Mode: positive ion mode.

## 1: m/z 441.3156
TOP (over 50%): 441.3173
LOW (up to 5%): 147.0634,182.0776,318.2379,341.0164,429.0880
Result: Reads as siloxane background ion. This scan alone may not settle the call. Confidence 0.93. It comes off at 2.7 min.

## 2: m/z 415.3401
TOP (over 50%): 415.3414 [C24H47O5+ precursor]
HIGH (20 to 50%): 131.0712 [C6H11O3+]
MID (5 to 20%): 57.0337 [C3H5O+],57.0689 [C4H9+],71.0848 [C5H11+],75.0448 [C3H7O2+],83.0862 [C6H11+],97.1010 [C7H13+],111.1169 [C8H15+],267.2682 [C18H35O+ (loss of C6H12O4)],268.2740,384.2488
LOW (up to 5%): 69.0683 [C5H9+],85.1007 [C6H13+],109.0993 [C8H13+],249.2534,341.3014 [C21H41O3+ (loss of C3H6O2)],342.3035
Result: Ion C24H47O5+, likely [M+H]+ of C24H46O5; structure open. Confidence 0.77. It comes off at 2.8 min.

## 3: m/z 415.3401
TOP (over 50%): 57.0343 [C3H5O+],57.0703 [C4H9+]
HIGH (20 to 50%): 71.0843 [C5H11+]
MID (5 to 20%): 55.0530 [C4H7+],58.0371,67.0546 [C5H7+],75.0433 [C3H7O2+],81.0736
LOW (up to 5%): 58.0730,69.0684,82.0715,83.0906,85.0647 [C5H9O+],85.1004,95.0854 [C7H11+],95.0966,171.1163,208.0971
Result: Ion C24H47O5+, likely [M+H]+ of C24H46O5; structure open. Likely class: Glycerolipids. This scan alone may not settle the call. Confidence 0.91. It comes off at 2.8 min.

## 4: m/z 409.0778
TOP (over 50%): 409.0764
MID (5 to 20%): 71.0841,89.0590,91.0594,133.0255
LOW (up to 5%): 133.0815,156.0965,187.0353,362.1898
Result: Small ions: 89.0590 C4H9O2+, 71.0841 C5H11+. Commonly read as 89.0590 (polyethylene glycol unit), though other structures fit. It comes off at 2.6 min.

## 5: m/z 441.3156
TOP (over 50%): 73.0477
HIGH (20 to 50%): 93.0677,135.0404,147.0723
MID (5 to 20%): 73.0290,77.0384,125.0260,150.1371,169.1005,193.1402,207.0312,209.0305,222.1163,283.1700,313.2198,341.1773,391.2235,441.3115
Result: Reads as siloxane background ion. This scan alone may not settle the call. Confidence 0.93. It comes off at 2.7 min.

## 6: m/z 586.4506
TOP (over 50%): 89.0600 [C4H9O2+]
HIGH (20 to 50%): 57.0703 [C4H9+],71.0852 [C5H11+]
MID (5 to 20%): 59.0465,73.0647 [C4H9O+],85.0997 [C6H13+],97.1008 [C7H13+],99.1151 [C7H15+],133.0863 [C6H13O3+]
LOW (up to 5%): 55.0562,86.1072,89.0877,90.0663,131.0713,134.0887,170.1963,437.2901,447.8365
Result: [M+NH4]+ of C29H60O10; a weak lead is CCCCCCCCCCCOCCOCCOCCOCCOCCOCCOCCOCCOCCO or something close to it. Confidence 0.51. It comes off at 2.5 min.
Candidates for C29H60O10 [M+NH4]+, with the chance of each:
- CCCCCCCCCCCOCCOCCOCCOCCOCCOCCOCCOCCOCCO: 51%
- other: 49%

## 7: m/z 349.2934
TOP (over 50%): 57.0694 [C4H9+],89.0601
HIGH (20 to 50%): 71.0838 [C5H11+],133.0854
MID (5 to 20%): 73.0633 [C4H9O+],85.1013 [C6H13+],90.0647,107.0663,134.0872,195.1242
LOW (up to 5%): 56.0224,83.0856,91.0648,97.1012,99.1210,105.0300,151.0998,177.1089
Result: [M+H]+ of C19H40O5; probably 2-[2-[2-(2-undecoxyethoxy)ethoxy]ethoxy]ethanol, CCCCCCCCCCCOCCOCCOCCOCCO or a near isomer. Confidence 0.72. It comes off at 2.5 min.
Candidates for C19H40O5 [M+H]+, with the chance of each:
- 2-[2-[2-(2-undecoxyethoxy)ethoxy]ethoxy]ethanol, CCCCCCCCCCCOCCOCCOCCOCCO: 72%
- other: 28%

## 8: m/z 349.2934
TOP (over 50%): 57.0700 [C4H9+]
HIGH (20 to 50%): 89.0575
MID (5 to 20%): 58.0706,69.0696 [C5H9+],71.0848 [C5H11+],73.0682,85.0981,87.0430 [C4H7O2+],182.0795
LOW (up to 5%): 70.0683,243.0466
Result: Composition C19H41O5+; not identified further. This scan alone may not settle the call. Confidence 0.96. It comes off at 2.5 min.

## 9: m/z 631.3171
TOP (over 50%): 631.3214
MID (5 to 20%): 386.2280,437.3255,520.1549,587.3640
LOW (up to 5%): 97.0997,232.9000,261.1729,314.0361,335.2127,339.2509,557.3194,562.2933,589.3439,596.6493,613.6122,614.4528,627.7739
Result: Losses from the precursor: C2H2O3 to 557.3194. Small ions: 97.0997 C7H13+. It comes off at 2.8 min.

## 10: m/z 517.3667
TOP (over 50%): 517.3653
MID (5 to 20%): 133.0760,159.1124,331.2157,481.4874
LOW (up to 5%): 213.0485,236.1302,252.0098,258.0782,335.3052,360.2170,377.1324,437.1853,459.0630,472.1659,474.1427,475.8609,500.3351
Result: Composition C26H54NaO8+; not identified further. This ion alone may not settle the call. It comes off at 2.6 min.

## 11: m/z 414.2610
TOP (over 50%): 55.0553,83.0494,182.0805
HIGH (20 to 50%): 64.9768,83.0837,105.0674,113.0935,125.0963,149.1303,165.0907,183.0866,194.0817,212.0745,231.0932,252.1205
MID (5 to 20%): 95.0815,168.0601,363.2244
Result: Small ions: 83.0837 C6H11+, 55.0553 C4H7+. It comes off at 2.7 min.

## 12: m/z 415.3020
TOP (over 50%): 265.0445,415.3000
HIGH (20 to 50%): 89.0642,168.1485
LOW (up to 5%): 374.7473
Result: Composition C21H44NaO6+; not identified further. This ion alone may not settle the call. It comes off at 2.5 min.

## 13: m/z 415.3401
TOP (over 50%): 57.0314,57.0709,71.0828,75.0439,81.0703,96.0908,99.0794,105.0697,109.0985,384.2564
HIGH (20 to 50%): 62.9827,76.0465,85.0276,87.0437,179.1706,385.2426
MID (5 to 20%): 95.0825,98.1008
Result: Small ions: 105.0697 C8H9+, 87.0437 C4H7O2+, 81.0703 C6H9+, 75.0439 C3H7O2+, 57.0709 C4H9+. It comes off at 2.9 min.

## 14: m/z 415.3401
TOP (over 50%): 415.3370 [C24H47O5+ precursor]
HIGH (20 to 50%): 131.0703 [C6H11O3+],267.2709
MID (5 to 20%): 57.0341 [C3H5O+],71.0847 [C5H11+],85.0993 [C6H13+],87.0408,97.0993 [C7H13+],99.1172 [C7H15+],123.1127,151.1468 [C11H19+],341.2976
LOW (up to 5%): 95.0893,99.0773,109.1049,268.2676,342.3067,384.2717
Result: Best ion formula, uncertain: C24H47O5+. Confidence 0.60. It comes off at 2.9 min.

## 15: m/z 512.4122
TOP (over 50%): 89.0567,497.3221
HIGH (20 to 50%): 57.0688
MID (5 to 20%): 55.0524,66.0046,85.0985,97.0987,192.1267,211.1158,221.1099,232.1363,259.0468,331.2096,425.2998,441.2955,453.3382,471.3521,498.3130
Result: Composition C26H58NO8+; not identified further. This scan alone may not settle the call. Some main peaks are unassigned, so the spectrum may be mixed. It comes off at 2.6 min.

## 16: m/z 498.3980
TOP (over 50%): 89.0601 [C4H9O2+],133.0849 [C6H13O3+]
HIGH (20 to 50%): 57.0695 [C4H9+],71.0849 [C5H11+],481.3790
MID (5 to 20%): 73.0652 [C4H9O+],85.1014 [C6H13+],90.0627,91.0734,99.1152 [C7H15+],117.0933,177.1111 [C8H17O4+],178.1161,221.1349,243.2297 [C15H31O2+],287.2585,327.1991 [C14H31O8+ (loss of C11H25N)],482.3771
Result: [M+NH4]+ of C25H52O8; a weak lead is CCCCCCCCCCCOCCOCCOCCOCCOCCOCCOCCO or something close to it. Likely class: Organooxygen compounds. Confidence 0.53. It comes off at 2.5 min.
Candidates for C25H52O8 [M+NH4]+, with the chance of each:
- CCCCCCCCCCCOCCOCCOCCOCCOCCOCCOCCO: 53%
- other: 47%

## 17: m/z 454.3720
TOP (over 50%): 57.0694 [C4H9+],71.0848 [C5H11+],89.0613
HIGH (20 to 50%): 72.0858,90.0625
MID (5 to 20%): 55.0515,56.0564,83.0861 [C6H11+],98.1037,117.0912 [C6H13O2+],184.7824,227.2229
LOW (up to 5%): 58.0752
Result: Ion C23H52NO7+, likely [M+NH4]+ of C23H48O7; structure open. Likely class: Organooxygen compounds. This scan alone may not settle the call. Confidence 0.92. It comes off at 2.5 min.
Candidates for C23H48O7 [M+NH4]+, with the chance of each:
- CCCCCCCCOCC(C)OCC(C)OCC(C)OCCOCCOCCO (in silico): 16%
- other: 84%

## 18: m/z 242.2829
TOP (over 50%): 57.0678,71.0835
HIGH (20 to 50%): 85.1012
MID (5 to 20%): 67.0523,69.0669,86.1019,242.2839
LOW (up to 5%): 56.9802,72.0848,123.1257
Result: Composition C16H36N+; not identified further. This scan alone may not settle the call. Some main peaks are unassigned, so the spectrum may be mixed. It comes off at 2.6 min.

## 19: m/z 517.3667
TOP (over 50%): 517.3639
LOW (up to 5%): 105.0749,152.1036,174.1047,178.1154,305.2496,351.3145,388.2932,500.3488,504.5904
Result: Best ion formula, uncertain: C26H54NaO8+. This ion alone may not settle the call. It comes off at 2.6 min.

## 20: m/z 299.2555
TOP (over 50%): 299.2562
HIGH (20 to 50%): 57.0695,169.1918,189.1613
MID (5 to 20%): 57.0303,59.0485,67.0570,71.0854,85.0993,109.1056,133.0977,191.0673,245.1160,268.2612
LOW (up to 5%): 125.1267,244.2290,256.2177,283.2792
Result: Best ion formula, uncertain: C18H35O3+. It comes off at 2.6 min.

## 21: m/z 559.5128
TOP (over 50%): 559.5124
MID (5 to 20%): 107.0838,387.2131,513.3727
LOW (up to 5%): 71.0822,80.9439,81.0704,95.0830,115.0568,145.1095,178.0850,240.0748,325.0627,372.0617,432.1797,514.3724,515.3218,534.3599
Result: Best ion formula, uncertain: C34H68N2NaO2+. This ion alone may not settle the call. It comes off at 2.8 min.

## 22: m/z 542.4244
TOP (over 50%): 57.0689 [C4H9+],89.0585 [C4H9O2+]
HIGH (20 to 50%): 86.0664
MID (5 to 20%): 71.0856 [C5H11+],83.0850 [C6H11+],85.0994 [C6H13+],97.1002 [C7H13+],99.1166 [C7H15+],133.0812,134.0931,282.2741,337.1668,469.2033
LOW (up to 5%): 69.0678,72.0887,89.1203
Result: [M+NH4]+ of C27H56O9; a weak lead is CCCCCCCCCCCOCCOCCOCCOCCOCCOCCOCCOCCO or something close to it. Likely class: Organooxygen compounds. Confidence 0.55. It comes off at 2.5 min.
Candidates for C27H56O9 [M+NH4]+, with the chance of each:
- CCCCCCCCCCCOCCOCCOCCOCCOCCOCCOCCOCCO: 55%
- other: 45%

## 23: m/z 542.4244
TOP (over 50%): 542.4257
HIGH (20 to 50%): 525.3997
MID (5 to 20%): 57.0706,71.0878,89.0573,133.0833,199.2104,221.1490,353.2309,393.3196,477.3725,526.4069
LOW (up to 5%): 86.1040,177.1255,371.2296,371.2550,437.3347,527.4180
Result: Best ion formula, uncertain: C27H60NO9+. This scan alone may not settle the call. It comes off at 2.5 min.

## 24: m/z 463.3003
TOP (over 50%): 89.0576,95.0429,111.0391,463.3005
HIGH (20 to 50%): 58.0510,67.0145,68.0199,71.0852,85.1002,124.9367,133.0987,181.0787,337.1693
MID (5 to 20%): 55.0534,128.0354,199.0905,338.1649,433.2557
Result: Best ion formula, uncertain: C25H44NaO6+. This scan alone may not settle the call. Some main peaks are unassigned, so the spectrum may be mixed. It comes off at 2.6 min.

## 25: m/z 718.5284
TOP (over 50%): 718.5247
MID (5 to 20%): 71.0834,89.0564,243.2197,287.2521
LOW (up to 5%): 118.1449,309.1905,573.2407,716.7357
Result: Best ion formula, uncertain: C35H76NO13+. This scan alone may not settle the call. It comes off at 2.4 min.

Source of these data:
Species: Antarctic bacteria
MS platform: Agilent QTOF
Preparation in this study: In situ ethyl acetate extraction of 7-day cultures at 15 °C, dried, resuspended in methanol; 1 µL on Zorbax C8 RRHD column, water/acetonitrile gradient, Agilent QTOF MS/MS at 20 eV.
This injection: treatment: untreated control; medium: R2YE
Project: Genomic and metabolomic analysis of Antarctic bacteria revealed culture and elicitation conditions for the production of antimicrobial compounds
Keywords: Metabolome, Antarctic, Bacteria
